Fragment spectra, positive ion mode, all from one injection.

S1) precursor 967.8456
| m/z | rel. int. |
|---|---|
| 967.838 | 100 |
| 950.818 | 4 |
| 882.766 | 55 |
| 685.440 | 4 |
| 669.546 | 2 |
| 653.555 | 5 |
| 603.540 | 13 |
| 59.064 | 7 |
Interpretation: Best ion formula, uncertain: C61H111N2O6+. Another ion of the same compound would help confirm this. (p = 0.76). Retention 631 s.
Assigned peaks: 967.838 C61H111N2O6+ (precursor) | 950.818 C61H108NO6+ (NH3 lost) | 882.766 C60H100NO3+ (CH11NO3 lost) | 669.546 C43H73O5+ | 653.555 C43H73O4+

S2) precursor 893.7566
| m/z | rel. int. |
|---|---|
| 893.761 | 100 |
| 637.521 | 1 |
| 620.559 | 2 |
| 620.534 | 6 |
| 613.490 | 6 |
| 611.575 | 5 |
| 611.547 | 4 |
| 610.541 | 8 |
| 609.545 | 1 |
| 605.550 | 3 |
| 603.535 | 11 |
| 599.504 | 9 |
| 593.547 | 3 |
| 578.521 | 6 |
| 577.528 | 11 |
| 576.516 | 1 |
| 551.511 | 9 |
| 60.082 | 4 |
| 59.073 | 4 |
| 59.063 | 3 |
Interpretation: Ion formula C56H102NaO6+; adduct and structure open. Another ion of the same compound would help confirm this. Retention 633 s.

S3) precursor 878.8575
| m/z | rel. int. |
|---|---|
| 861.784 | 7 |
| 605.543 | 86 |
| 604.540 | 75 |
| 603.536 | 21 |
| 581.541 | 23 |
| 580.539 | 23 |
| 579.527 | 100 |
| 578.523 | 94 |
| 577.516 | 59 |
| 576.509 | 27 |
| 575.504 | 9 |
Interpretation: Best ion formula, uncertain: C56H112NO5+. Retention 635 s.

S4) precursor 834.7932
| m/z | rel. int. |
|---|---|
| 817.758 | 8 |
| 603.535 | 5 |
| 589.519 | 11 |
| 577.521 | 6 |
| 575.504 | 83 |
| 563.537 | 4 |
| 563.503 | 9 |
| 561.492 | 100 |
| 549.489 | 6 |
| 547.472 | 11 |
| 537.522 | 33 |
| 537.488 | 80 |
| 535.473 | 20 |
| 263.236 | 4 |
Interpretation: Best ion formula, uncertain: C53H104NO5+. A better scan would help confirm this. Retention 645 s.

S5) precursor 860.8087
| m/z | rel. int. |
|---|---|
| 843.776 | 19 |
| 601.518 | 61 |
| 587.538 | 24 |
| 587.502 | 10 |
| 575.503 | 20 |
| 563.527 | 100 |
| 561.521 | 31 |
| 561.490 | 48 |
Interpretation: Ion formula C55H106NO5+; adduct and structure open. A better scan would help confirm this. (p = 0.97). Retention 646 s.
Assigned peaks: 587.538 C39H71O3+ | 575.503 C37H67O4+ | 561.490 C36H65O4+

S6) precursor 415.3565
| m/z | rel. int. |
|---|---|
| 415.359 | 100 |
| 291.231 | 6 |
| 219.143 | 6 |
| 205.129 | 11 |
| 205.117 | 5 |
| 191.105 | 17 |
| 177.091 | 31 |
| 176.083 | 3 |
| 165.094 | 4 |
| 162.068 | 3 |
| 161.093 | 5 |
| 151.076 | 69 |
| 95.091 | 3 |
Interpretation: Best ion formula, uncertain: C28H47O2+. A better scan would help confirm this. (p = 0.82). Retention 647 s.
Assigned peaks: 415.359 C28H47O2+ (precursor) | 291.231 C19H31O2+ (C9H16 lost) | 177.091 C11H13O2+ | 151.076 C9H11O2+
Possible structures for C28H46O2 [M+H]+ (probability): CC(C)=CCCC(C)CCCC(C)CCCC1(C)CCc2cc(O)c(C)c(C)c2O1: 0.11 | CC(C)=CCCC(C)CCCC(C)CCCC1(C)CCc2c(C)c(O)cc(C)c2O1: 0.05 | something else: 0.84

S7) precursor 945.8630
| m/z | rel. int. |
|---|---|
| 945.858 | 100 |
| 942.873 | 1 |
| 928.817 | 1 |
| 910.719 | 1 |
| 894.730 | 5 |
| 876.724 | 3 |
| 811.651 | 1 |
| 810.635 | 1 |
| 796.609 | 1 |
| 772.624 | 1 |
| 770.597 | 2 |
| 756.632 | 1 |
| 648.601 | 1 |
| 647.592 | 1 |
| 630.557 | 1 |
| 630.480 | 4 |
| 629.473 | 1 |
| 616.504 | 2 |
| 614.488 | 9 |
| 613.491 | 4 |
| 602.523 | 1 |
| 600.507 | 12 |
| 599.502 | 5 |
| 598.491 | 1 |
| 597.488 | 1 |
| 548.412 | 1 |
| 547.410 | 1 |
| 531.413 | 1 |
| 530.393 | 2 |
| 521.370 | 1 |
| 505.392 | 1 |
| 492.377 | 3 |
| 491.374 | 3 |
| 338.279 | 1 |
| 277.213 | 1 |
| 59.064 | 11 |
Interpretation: Best ion formula, uncertain: C60H114NO6+. The selected precursor is its M+1 isotope peak. Retention 649 s.

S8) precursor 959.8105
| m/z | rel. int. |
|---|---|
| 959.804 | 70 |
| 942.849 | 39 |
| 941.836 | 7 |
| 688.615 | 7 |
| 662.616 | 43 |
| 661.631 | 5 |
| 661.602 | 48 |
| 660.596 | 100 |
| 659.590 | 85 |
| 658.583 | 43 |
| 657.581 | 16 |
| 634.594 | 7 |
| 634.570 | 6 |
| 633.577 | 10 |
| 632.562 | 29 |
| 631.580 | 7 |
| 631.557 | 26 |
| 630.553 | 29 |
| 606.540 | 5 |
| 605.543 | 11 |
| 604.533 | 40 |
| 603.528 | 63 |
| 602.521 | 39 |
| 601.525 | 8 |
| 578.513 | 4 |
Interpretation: Ion formula C61H108NaO6+; adduct and structure open. Another ion of the same compound would help confirm this. Retention 649 s.

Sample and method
Source given for the study: Homo sapiens/Rattus norvegicus
Method: QTOF positive mode
Dataset: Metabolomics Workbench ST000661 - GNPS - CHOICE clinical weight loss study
Keywords: Metabolomics Workbench, ST000661, MS analysis
MassIVE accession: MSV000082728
